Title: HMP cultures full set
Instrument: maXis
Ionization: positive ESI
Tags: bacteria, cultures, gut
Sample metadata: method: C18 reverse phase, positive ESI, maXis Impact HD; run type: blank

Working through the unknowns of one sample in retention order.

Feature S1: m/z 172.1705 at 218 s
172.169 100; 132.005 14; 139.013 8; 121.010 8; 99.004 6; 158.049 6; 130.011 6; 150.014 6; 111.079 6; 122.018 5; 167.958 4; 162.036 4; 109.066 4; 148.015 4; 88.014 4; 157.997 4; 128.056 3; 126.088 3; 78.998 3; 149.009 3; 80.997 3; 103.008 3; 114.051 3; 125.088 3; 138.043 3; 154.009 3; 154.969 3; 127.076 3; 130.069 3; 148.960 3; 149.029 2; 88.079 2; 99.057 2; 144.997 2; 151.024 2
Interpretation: Best ion formula, uncertain: C10H22NO+. This scan alone may not settle the call.

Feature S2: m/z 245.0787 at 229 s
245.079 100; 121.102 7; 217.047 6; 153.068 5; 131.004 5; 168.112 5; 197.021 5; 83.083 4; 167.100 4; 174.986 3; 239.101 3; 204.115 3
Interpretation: Tentatively Apiole, C=CCc1cc(OC)c2c(c1OC)OCO2 (C12H14O4, [M+Na]+).

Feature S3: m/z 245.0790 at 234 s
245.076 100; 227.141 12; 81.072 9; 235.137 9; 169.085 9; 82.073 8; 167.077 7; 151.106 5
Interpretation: Best ion formula, uncertain: C12H14NaO4+. This scan alone may not settle the call.

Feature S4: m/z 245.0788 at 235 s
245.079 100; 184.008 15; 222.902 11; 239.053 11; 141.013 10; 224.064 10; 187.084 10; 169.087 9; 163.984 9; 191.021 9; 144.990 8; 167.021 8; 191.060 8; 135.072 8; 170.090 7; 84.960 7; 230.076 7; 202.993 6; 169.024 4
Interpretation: Best ion formula, uncertain: C12H14NaO4+. This scan alone may not settle the call.

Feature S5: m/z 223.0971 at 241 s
149.024 100 <C8H5O3+>; 177.056 41; 158.026 10; 150.026 9; 121.040 6; 167.023 6; 178.059 6; 159.975 5; 207.034 5; 142.987 4; 194.994 4; 163.005 3; 186.059 3; 182.947 3; 160.057 3; 115.038 3; 141.957 3; 155.035 3; 162.035 3; 180.091 3; 200.105 3; 107.079 3; 139.016 3; 143.901 3; 193.123 3; 209.008 3; 210.124 3; 177.174 3; 179.055 3; 199.998 3; 148.125 2; 207.055 2; 179.084 2; 198.960 2; 97.969 2; 200.966 2
Interpretation: Likely Diethyl phthalate, CCOC(=O)c1ccccc1C(=O)OCC (C12H14O4, [M+H]+). This scan alone may not settle the call.
Ranked candidates for C12H14O4 [M+H]+: Diethyl phthalate, CCOC(=O)c1ccccc1C(=O)OCC 0.77; other 0.23

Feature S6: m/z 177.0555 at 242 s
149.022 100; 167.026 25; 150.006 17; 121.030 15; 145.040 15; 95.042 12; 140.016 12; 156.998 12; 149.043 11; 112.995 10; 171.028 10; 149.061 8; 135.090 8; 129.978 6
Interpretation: Best ion formula, uncertain: C10H9O3+. This scan alone may not settle the call.

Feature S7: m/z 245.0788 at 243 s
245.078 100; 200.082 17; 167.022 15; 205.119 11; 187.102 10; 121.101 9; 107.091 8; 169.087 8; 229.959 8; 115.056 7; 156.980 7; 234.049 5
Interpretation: Composition C12H14NaO4+; not identified further. This ion alone may not settle the call.

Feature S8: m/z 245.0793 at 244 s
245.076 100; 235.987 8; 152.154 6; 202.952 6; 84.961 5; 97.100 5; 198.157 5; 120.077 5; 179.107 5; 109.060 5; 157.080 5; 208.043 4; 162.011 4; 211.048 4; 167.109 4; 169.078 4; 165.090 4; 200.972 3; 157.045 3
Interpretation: Composition C12H14NaO4+; not identified further. This ion alone may not settle the call.

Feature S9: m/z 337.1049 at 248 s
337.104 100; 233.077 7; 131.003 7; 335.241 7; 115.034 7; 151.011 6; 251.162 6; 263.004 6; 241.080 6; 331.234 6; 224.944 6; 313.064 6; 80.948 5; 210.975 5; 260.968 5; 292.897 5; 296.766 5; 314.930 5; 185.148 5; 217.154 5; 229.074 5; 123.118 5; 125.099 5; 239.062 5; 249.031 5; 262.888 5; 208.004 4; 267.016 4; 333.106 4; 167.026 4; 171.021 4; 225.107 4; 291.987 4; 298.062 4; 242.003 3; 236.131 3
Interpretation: Composition C18H18NaO5+; not identified further. This ion alone may not settle the call.

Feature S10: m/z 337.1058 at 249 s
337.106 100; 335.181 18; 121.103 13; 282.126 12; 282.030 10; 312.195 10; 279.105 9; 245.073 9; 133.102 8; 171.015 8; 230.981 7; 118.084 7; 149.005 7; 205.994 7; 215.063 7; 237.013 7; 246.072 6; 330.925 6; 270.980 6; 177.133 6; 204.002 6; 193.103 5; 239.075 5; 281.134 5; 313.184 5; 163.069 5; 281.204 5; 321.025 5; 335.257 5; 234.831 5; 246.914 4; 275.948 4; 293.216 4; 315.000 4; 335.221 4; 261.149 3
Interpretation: Best ion formula, uncertain: C18H18NaO5+. This ion alone may not settle the call.

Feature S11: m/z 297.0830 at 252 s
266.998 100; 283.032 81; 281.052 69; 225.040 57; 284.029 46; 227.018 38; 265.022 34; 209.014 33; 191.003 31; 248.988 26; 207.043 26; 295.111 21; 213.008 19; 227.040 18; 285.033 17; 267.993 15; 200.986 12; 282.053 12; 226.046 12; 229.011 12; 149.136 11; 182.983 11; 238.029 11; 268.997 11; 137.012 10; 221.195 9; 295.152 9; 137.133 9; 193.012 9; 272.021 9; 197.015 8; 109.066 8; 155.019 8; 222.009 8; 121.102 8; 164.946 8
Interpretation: Best ion formula, uncertain: C12H13F3N2NaO2+. This scan alone may not settle the call. Much of the strong signal is not assigned to this ion.

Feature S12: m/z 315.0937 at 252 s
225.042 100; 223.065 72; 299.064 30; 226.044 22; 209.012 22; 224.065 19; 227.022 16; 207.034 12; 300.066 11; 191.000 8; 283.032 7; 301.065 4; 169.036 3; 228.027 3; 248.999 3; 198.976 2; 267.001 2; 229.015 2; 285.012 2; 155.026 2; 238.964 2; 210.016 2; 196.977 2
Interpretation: Likely siloxane background ion.

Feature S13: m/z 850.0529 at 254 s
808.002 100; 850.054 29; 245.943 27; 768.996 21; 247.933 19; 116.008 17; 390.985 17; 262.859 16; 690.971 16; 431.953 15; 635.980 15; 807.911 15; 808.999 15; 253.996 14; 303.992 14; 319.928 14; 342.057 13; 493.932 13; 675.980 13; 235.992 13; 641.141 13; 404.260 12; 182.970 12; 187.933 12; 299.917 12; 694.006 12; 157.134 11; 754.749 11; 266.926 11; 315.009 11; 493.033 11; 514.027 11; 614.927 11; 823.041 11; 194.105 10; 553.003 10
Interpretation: Precursor loses HCN to 823.041, C3H6 to 808.002. Low-mass fragments fit 157.134 C8H17N2O+. No confident formula. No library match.

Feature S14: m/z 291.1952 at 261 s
249.185 100 <C16H25O2+>; 291.197 67 <precursor>; 233.153 29 <C15H21O2+>; 250.188 17; 203.109 13; 219.136 8 <C14H19O2+>; 191.104 7; 177.094 6; 257.190 4; 147.045 3; 234.161 3; 260.139 3; 215.092 3; 183.113 3; 133.013 3; 248.173 3; 275.196 3; 175.077 3; 204.119 3; 119.099 3; 164.080 3; 180.109 3; 193.088 3; 211.016 3; 269.851 2; 160.081 2; 162.018 2; 175.114 2; 219.112 2; 115.078 2
Interpretation: Likely formula C18H26O3 ([M+H]+, ion C18H27O3+). This scan alone may not settle the call.

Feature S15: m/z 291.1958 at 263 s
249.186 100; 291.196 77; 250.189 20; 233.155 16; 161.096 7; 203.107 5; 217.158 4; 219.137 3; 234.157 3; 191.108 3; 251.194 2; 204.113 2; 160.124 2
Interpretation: Composition C18H27O3+; not identified further. This scan alone may not settle the call.

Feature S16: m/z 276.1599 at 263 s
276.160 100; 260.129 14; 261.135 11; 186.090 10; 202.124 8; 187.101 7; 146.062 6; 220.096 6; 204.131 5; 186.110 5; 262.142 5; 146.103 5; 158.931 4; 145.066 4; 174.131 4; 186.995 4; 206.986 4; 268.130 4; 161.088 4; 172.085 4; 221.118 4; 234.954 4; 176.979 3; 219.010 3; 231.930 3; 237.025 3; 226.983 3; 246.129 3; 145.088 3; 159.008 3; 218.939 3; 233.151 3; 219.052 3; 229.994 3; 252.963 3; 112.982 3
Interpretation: Likely formula C16H21NO3 ([M+H]+, ion C16H22NO3+).
